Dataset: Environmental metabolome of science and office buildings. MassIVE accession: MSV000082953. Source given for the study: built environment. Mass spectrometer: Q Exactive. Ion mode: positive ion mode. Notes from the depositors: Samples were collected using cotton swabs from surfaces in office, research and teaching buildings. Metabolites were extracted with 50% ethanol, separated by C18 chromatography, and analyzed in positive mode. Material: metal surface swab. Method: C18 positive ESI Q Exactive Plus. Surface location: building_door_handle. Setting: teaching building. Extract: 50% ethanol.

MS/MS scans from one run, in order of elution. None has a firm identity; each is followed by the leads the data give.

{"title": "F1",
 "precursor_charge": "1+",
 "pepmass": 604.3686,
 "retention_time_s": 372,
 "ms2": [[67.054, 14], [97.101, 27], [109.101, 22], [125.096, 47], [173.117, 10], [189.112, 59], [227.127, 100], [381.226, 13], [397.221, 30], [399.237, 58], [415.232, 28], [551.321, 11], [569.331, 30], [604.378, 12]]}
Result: Tentative composition C30H54NO11+.
Peak formulas, by exact mass: 67.054 = C5H7+ | 97.101 = C7H13+ | 109.101 = C8H13+ | 125.096 = C8H13O+ | 173.117 = C9H17O3+ | 189.112 = C9H17O4+ | 227.127 = C12H19O4+ | 381.226 = C21H33O6+ | 397.221 = C21H33O7+ | 399.237 = C21H35O7+ | 415.232 = C21H35O8+ | 551.321 = C30H47O9+ loss of 2 H2O + NH3 | 569.331 = C30H49O10+ loss of H2O + NH3

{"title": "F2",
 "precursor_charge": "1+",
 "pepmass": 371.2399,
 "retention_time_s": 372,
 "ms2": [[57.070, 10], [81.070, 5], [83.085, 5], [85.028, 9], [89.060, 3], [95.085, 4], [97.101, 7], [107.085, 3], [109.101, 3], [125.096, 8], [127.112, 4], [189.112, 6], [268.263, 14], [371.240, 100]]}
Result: Ion C18H36NaO6+, likely [M+Na]+ of C18H36O6; structure open. This scan alone may not settle the call. Confidence 0.75.
Peak formulas, by exact mass: 57.070 = C4H9+ | 81.070 = C6H9+ | 83.085 = C6H11+ | 85.028 = C4H5O2+ | 89.060 = C4H9O2+ | 95.085 = C7H11+ | 97.101 = C7H13+ | 107.085 = C8H11+ | 109.101 = C8H13+ | 125.096 = C8H13O+ | 127.112 = C8H15O+ | 189.112 = C9H17O4+ | 371.240 = C18H36NaO6+ precursor

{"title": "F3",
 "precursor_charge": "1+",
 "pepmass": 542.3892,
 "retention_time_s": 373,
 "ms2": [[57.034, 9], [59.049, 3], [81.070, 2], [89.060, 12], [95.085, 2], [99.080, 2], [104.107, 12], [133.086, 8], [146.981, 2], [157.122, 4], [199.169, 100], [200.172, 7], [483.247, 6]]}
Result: Tentatively CCCCCCCCCC(=O)OCCOCCOCCOCCOCCOCCOCCOCCO (C26H52O10, [M+NH4]+). Class: Fatty Acyls. Confidence 0.69.
Peak formulas, by exact mass: 57.034 = C3H5O+ | 89.060 = C4H9O2+ | 133.086 = C6H13O3+ | 199.169 = C12H23O2+
Chance of each structure for C26H52O10 [M+NH4]+: CCCCCCCCCC(=O)OCCOCCOCCOCCOCCOCCOCCOCCO, p=69% | something else, p=31%

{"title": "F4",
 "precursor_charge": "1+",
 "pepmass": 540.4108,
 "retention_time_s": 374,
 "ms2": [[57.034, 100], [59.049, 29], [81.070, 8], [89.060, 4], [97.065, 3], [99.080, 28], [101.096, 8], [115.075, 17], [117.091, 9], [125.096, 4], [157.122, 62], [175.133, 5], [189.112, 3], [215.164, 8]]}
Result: Ion C27H58NO9+, likely [M+NH4]+ of C27H54O9; structure open. Class: Organooxygen compounds. This scan alone may not settle the call. Confidence 0.84.
Peak formulas, by exact mass: 57.034 = C3H5O+ | 59.049 = C3H7O+ | 81.070 = C6H9+ | 99.080 = C6H11O+ | 101.096 = C6H13O+ | 115.075 = C6H11O2+ | 117.091 = C6H13O2+ | 157.122 = C9H17O2+ | 175.133 = C9H19O3+ | 215.164 = C12H23O3+
Chance of each structure for C27H54O9 [M+NH4]+: C=CCOCC(C)OCC(C)OCC(C)OCC(C)OCC(C)OCC(C)OCC(C)OCC(C)O (in silico), p=16% | something else, p=84%

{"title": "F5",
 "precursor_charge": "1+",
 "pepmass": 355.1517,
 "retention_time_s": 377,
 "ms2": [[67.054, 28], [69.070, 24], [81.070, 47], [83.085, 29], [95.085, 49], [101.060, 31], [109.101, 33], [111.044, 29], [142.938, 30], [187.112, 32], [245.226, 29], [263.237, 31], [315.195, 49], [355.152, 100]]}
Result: Tentative composition C19H24NaO5+. This ion alone may not settle the call. Confidence 0.62.
Peak formulas, by exact mass: 67.054 = C5H7+ | 69.070 = C5H9+ | 81.070 = C6H9+ | 83.085 = C6H11+ | 95.085 = C7H11+ | 101.060 = C5H9O2+ | 109.101 = C8H13+ | 111.044 = C6H7O2+ | 187.112 = C13H15O+ | 355.152 = C19H24NaO5+ precursor

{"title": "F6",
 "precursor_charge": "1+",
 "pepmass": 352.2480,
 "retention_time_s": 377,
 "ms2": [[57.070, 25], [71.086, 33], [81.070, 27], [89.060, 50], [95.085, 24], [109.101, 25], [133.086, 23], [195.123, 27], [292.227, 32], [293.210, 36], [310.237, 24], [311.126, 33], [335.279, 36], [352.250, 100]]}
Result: Precursor loses C2H2O to 310.237, C2H4O2 to 292.227. Small ions: 133.086 C6H13O3+, 109.101 C8H13+, 95.085 C7H11+, 89.060 C4H9O2+, 81.070 C6H9+, 71.086 C5H11+, 57.070 C4H9+. Commonly read as 133.086 (polyethylene glycol unit), 89.060 (polyethylene glycol unit), though other structures fit.

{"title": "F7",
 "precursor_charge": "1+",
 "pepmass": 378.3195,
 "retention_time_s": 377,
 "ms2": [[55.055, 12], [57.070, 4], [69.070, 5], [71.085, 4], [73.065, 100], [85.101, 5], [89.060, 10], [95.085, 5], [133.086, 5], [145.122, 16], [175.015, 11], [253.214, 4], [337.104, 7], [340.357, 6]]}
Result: Tentative composition C20H44NO5+. Confidence 0.77.
Peak formulas, by exact mass: 55.055 = C4H7+ | 57.070 = C4H9+ | 69.070 = C5H9+ | 71.085 = C5H11+ | 73.065 = C4H9O+ | 85.101 = C6H13+ | 95.085 = C7H11+ | 145.122 = C8H17O2+

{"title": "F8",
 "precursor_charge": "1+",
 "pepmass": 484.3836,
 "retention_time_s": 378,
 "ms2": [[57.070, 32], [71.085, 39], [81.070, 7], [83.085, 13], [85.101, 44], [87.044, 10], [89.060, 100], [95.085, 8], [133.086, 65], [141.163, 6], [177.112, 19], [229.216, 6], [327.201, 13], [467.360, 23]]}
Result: [M+NH4]+ of C24H50O8; a weak lead is CCCCCCCCCCOCCOCCOCCOCCOCCOCCOCCO or something close to it. Class: Organooxygen compounds. Confidence 0.66.
Peak formulas, by exact mass: 57.070 = C4H9+ | 71.085 = C5H11+ | 81.070 = C6H9+ | 83.085 = C6H11+ | 85.101 = C6H13+ | 87.044 = C4H7O2+ | 89.060 = C4H9O2+ | 95.085 = C7H11+ | 133.086 = C6H13O3+ | 141.163 = C10H21+ | 177.112 = C8H17O4+ | 229.216 = C14H29O2+ | 327.201 = C14H31O8+
Chance of each structure for C24H50O8 [M+NH4]+: CCCCCCCCCCOCCOCCOCCOCCOCCOCCOCCO, p=66% | something else, p=34%

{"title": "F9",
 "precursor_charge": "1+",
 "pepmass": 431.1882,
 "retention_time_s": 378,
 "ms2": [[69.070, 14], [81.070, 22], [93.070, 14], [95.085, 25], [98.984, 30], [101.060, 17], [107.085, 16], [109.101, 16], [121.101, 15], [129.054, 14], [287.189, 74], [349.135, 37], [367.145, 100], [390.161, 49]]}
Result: Small ions: 129.054 C6H9O3+, 121.101 C9H13+, 109.101 C8H13+, 107.085 C8H11+, 101.060 C5H9O2+, 95.085 C7H11+, 93.070 C7H9+, 81.070 C6H9+, 69.070 C5H9+.

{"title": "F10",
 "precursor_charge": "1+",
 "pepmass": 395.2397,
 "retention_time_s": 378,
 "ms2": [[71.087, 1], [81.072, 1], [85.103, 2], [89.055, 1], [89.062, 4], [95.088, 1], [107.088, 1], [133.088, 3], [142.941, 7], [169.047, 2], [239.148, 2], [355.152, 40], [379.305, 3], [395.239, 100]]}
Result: Tentative composition C20H36NaO6+. This scan alone may not settle the call.

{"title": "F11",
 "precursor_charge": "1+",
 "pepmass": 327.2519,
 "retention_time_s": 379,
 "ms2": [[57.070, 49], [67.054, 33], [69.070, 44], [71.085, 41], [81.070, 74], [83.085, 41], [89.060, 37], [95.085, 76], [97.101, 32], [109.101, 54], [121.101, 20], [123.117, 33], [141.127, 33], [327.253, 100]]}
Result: Tentatively the lipid MG 16:1;O (C19H36O5, [M+H-H2O]+). Confidence 0.53.
Peak formulas, by exact mass: 57.070 = C4H9+ | 67.054 = C5H7+ | 69.070 = C5H9+ | 71.085 = C5H11+ | 81.070 = C6H9+ | 83.085 = C6H11+ | 95.085 = C7H11+ | 97.101 = C7H13+ | 109.101 = C8H13+ | 121.101 = C9H13+ | 123.117 = C9H15+ | 141.127 = C9H17O+ | 327.253 = C19H35O4+ precursor

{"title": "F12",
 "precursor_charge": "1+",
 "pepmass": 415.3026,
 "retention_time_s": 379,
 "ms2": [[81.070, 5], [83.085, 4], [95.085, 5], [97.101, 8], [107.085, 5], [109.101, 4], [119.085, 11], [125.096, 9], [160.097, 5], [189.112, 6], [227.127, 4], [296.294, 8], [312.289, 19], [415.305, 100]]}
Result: Small ions: 160.097 C7H14NO3+, 125.096 C8H13O+, 119.085 C9H11+, 109.101 C8H13+, 107.085 C8H11+, 97.101 C7H13+, 95.085 C7H11+, 83.085 C6H11+, 81.070 C6H9+.

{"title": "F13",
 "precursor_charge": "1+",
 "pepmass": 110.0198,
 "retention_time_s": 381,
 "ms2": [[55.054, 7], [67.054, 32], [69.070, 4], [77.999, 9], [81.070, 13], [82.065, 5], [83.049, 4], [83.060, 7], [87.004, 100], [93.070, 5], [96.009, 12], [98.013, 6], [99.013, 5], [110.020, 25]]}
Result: Not annotated.

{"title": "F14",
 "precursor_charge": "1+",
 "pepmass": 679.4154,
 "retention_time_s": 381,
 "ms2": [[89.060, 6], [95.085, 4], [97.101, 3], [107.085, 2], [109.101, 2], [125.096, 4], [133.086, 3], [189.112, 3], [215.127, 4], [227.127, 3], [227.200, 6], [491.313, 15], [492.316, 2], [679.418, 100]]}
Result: Small ions: 133.086 C6H13O3+, 125.096 C8H13O+, 109.101 C8H13+, 107.085 C8H11+, 97.101 C7H13+, 95.085 C7H11+, 89.060 C4H9O2+. Commonly read as 133.086 (polyethylene glycol unit), 89.060 (polyethylene glycol unit), though other structures fit. Candidate ion formulas, none certain: C36H59N2O10+ (100% of fragment height).

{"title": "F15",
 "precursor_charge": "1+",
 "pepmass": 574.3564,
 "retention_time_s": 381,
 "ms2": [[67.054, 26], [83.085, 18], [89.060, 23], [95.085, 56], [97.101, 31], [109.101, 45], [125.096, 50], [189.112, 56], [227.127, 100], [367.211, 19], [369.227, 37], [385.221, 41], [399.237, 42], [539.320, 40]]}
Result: Precursor loses H2O + NH3 to 539.320. Small ions: 125.096 C8H13O+, 109.101 C8H13+, 97.101 C7H13+, 95.085 C7H11+, 89.060 C4H9O2+, 83.085 C6H11+, 67.054 C5H7+. Commonly read as 89.060 (polyethylene glycol unit), though other structures fit. Candidate ion formulas, none certain: C29H52NO10+ (100% of fragment height).

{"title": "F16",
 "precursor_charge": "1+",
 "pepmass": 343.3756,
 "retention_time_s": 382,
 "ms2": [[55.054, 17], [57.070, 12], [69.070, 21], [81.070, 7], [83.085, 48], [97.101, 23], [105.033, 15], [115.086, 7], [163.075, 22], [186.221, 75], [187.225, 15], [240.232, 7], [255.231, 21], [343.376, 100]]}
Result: Small ions: 115.086 C5H11N2O+, 97.101 C7H13+, 83.085 C6H11+, 81.070 C6H9+, 69.070 C5H9+, 57.070 C4H9+, 55.054 C4H7+.

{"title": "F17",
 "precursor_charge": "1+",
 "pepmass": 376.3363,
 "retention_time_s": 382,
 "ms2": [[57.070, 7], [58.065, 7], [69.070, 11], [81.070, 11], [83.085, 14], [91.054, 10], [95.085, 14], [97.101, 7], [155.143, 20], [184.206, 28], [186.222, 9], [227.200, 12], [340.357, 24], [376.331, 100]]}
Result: Small ions: 155.143 C10H19O+, 97.101 C7H13+, 95.085 C7H11+, 91.054 C7H7+, 83.085 C6H11+, 81.070 C6H9+, 69.070 C5H9+, 58.065 C3H8N+, 57.070 C4H9+. Commonly read as 91.054 (benzyl or tropylium), though other structures fit.

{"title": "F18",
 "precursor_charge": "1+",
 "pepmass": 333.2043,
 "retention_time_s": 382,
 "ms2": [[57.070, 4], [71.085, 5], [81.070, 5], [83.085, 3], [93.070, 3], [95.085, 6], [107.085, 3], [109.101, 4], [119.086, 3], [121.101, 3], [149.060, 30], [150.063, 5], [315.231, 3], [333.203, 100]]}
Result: Candidate ion formulas, none certain: C20H29O4+ (90% of fragment height). Under C20H29O4+: assigned ions: 149.060 C9H9O2+, 121.101 C9H13+, 119.086 C9H11+, 109.101 C8H13+, 107.085 C8H11+, 95.085 C7H11+, 93.070 C7H9+, 83.085 C6H11+, 81.070 C6H9+, 71.085 C5H11+, 57.070 C4H9+.

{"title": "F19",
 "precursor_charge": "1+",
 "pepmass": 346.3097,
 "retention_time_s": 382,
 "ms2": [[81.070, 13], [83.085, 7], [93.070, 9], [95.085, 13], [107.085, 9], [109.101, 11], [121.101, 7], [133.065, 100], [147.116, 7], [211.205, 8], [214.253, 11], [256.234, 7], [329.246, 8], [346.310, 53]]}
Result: Tentative composition C23H40NO+. Confidence 0.76.
Peak formulas, by exact mass: 81.070 = C6H9+ | 83.085 = C6H11+ | 93.070 = C7H9+ | 95.085 = C7H11+ | 107.085 = C8H11+ | 109.101 = C8H13+ | 121.101 = C9H13+ | 133.065 = C9H9O+ | 147.116 = C11H15+ | 211.205 = C14H27O+ | 214.253 = C14H32N+ | 346.310 = C23H40NO+ precursor

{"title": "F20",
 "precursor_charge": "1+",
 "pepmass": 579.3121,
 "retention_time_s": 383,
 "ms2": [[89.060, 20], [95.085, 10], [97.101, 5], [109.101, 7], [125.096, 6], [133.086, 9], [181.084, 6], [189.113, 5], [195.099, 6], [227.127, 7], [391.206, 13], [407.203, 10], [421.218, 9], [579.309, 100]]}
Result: Small ions: 133.086 C6H13O3+, 125.096 C8H13O+, 109.101 C8H13+, 97.101 C7H13+, 95.085 C7H11+, 89.060 C4H9O2+. Commonly read as 133.086 (polyethylene glycol unit), 89.060 (polyethylene glycol unit), though other structures fit.

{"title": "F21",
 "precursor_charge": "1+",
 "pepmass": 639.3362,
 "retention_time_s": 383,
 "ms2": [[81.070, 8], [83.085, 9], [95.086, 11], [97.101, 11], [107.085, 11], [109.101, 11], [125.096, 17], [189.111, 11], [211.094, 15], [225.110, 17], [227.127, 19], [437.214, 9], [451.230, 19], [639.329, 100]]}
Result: Small ions: 125.096 C8H13O+, 109.101 C8H13+, 107.085 C8H11+, 97.101 C7H13+, 95.086 C7H11+, 83.085 C6H11+, 81.070 C6H9+.

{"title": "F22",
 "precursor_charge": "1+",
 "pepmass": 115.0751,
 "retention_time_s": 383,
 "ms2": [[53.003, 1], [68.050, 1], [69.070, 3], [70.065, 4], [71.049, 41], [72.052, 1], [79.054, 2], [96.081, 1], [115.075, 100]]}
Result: Small ions: 71.049 C4H7O+, 70.065 C4H8N+, 69.070 C5H9+.

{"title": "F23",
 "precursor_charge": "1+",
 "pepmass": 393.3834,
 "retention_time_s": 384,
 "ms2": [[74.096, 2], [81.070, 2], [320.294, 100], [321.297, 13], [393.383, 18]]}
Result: [M]+ of C25H49N2O; a weak lead is CCCCCC=CCC=CCCCCCCCC(=O)NCCC[N+](C)(C)CC or something close to it. Class: Fatty Acyls. Confidence 0.54.
Peak formulas, by exact mass: 320.294 = C21H38NO+ loss of C4H11N | 393.383 = C25H49N2O+ precursor
Chance of each structure: CCCCCC=CCC=CCCCCCCCC(=O)NCCC[N+](C)(C)CC as [M]+, p=54% | N-[3-(diethylamino)propyl]octadeca-9,12-dienamide, CCCCCC=CCC=CCCCCCCCC(=O)NCCCN(CC)CC as [M+H]+, p=3% | something else, p=43%

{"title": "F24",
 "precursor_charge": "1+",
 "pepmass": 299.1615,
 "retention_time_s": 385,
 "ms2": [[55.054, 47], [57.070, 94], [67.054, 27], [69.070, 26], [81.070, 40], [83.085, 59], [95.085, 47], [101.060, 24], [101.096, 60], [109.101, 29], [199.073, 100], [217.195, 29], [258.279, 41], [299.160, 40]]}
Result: Tentatively Bis(2-butoxyethyl) hydrogen phosphate, CCCCOCCOP(=O)(O)OCCOCCCC (C12H27O6P, [M+H]+). Class: Organic phosphoric acids and derivatives. Confidence 0.68.
Peak formulas, by exact mass: 55.054 = C4H7+ | 57.070 = C4H9+ | 67.054 = C5H7+ | 69.070 = C5H9+ | 81.070 = C6H9+ | 83.085 = C6H11+ | 95.085 = C7H11+ | 101.060 = C5H9O2+ | 101.096 = C6H13O+ | 109.101 = C8H13+ | 199.073 = C6H16O5P+ | 299.160 = C12H28O6P+ precursor
Chance of each structure for C12H27O6P [M+H]+: Bis(2-butoxyethyl) hydrogen phosphate, CCCCOCCOP(=O)(O)OCCOCCCC, p=68% | bis[2-(2-methylpropoxy)ethyl] hydrogen phosphate, CC(C)COCCOP(=O)(O)OCCOCC(C)C, p=5% | something else, p=27%

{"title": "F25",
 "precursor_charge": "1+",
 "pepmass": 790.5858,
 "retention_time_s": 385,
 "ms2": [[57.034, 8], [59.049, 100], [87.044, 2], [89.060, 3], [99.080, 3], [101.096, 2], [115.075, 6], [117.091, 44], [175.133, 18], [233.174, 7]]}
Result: Likely CC(O)COC(C)COC(C)COC(C)COC(C)COC(C)COC(C)COC(C)COC(C)COC(C)COC(C)COC(C)COC(C)CO (C39H80O14, [M+NH4]+). Class: Organooxygen compounds. Confidence 0.77.
Peak formulas, by exact mass: 57.034 = C3H5O+ | 59.049 = C3H7O+ | 115.075 = C6H11O2+ | 117.091 = C6H13O2+ | 175.133 = C9H19O3+ | 233.174 = C12H25O4+
Chance of each structure for C39H80O14 [M+NH4]+: CC(O)COC(C)COC(C)COC(C)COC(C)COC(C)COC(C)COC(C)COC(C)COC(C)COC(C)COC(C)COC(C)CO, p=77% | something else, p=23%

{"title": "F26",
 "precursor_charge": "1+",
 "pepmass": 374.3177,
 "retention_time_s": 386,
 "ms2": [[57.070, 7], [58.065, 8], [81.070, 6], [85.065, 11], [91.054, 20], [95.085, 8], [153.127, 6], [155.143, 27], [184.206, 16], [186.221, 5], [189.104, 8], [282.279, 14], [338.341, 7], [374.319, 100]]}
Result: Precursor loses HCl to 338.341. Small ions: 155.143 C10H19O+, 153.127 C10H17O+, 95.085 C7H11+, 91.054 C7H7+, 85.065 C5H9O+, 81.070 C6H9+, 58.065 C3H8N+, 57.070 C4H9+. Commonly read as 91.054 (benzyl or tropylium), though other structures fit.

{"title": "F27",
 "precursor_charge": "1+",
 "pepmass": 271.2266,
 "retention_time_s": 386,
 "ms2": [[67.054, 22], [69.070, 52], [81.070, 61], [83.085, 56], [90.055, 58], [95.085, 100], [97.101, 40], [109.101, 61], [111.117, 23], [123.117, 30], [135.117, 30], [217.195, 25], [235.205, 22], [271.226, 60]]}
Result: Ion C16H31O3+, likely [M+H]+ of C16H30O3; structure open. Confidence 0.87.
Peak formulas, by exact mass: 67.054 = C5H7+ | 69.070 = C5H9+ | 81.070 = C6H9+ | 83.085 = C6H11+ | 95.085 = C7H11+ | 97.101 = C7H13+ | 109.101 = C8H13+ | 111.117 = C8H15+ | 123.117 = C9H15+ | 135.117 = C10H15+ | 217.195 = C16H25+ loss of 3 H2O | 235.205 = C16H27O+ loss of 2 H2O | 271.226 = C16H31O3+ precursor

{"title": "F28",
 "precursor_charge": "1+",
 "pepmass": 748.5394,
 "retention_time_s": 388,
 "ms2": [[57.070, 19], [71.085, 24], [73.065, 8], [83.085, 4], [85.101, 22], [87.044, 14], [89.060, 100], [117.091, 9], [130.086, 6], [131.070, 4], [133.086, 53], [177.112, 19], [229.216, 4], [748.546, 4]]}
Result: [M+NH4]+ of C36H74O14; a weak lead is CCCCCCCCCCOCCOCCOCCOCCOCCOCCOCCOCCOCCOCCOCCOCCOCCO or something close to it. Class: Organooxygen compounds. Confidence 0.60.
Peak formulas, by exact mass: 57.070 = C4H9+ | 71.085 = C5H11+ | 73.065 = C4H9O+ | 85.101 = C6H13+ | 87.044 = C4H7O2+ | 89.060 = C4H9O2+ | 117.091 = C6H13O2+ | 131.070 = C6H11O3+ | 133.086 = C6H13O3+ | 177.112 = C8H17O4+ | 229.216 = C14H29O2+ | 748.546 = C36H78NO14+ precursor
Chance of each structure for C36H74O14 [M+NH4]+: CCCCCCCCCCOCCOCCOCCOCCOCCOCCOCCOCCOCCOCCOCCOCCOCCO, p=60% | something else, p=40%

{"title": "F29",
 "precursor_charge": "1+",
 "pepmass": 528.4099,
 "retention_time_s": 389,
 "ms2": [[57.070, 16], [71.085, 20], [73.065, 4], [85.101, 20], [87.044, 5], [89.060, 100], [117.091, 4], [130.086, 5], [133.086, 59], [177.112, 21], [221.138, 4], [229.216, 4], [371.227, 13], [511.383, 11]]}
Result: [M+NH4]+ of C26H54O9; probably CCCCCCCCCCOCCOCCOCCOCCOCCOCCOCCOCCO or a near isomer. Class: Organooxygen compounds. Confidence 0.71.
Peak formulas, by exact mass: 57.070 = C4H9+ | 71.085 = C5H11+ | 73.065 = C4H9O+ | 85.101 = C6H13+ | 87.044 = C4H7O2+ | 89.060 = C4H9O2+ | 117.091 = C6H13O2+ | 133.086 = C6H13O3+ | 177.112 = C8H17O4+ | 221.138 = C10H21O5+ | 229.216 = C14H29O2+ | 371.227 = C16H35O9+ | 511.383 = C26H55O9+ loss of NH3
Chance of each structure for C26H54O9 [M+NH4]+: CCCCCCCCCCOCCOCCOCCOCCOCCOCCOCCOCCO, p=71% | something else, p=29%
